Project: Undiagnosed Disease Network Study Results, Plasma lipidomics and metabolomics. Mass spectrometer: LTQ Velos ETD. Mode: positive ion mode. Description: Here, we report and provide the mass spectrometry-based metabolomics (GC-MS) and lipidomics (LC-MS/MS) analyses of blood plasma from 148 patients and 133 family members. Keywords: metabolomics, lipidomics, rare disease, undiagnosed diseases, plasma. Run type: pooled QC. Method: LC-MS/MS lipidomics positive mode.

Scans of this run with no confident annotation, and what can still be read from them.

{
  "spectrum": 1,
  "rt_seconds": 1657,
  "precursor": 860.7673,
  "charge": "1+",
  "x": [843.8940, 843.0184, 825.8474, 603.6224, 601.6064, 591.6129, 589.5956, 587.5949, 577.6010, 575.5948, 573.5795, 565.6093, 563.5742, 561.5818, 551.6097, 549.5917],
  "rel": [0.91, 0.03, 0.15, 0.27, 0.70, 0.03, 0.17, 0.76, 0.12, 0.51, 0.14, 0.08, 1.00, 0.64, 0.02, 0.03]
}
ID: Ion formula probably C54H102NO6+.

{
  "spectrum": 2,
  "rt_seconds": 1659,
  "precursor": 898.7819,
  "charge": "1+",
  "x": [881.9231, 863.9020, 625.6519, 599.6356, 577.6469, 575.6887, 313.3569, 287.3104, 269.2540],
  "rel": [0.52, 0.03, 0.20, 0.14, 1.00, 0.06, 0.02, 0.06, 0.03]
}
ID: Ion formula probably C57H104NO6+.

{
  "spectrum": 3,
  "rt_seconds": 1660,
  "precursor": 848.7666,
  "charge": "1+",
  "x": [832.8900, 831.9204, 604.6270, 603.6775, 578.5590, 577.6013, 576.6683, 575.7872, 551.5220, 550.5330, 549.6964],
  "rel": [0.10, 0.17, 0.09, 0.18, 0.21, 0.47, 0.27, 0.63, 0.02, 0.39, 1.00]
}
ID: Ion formula probably C53H102NO6+.
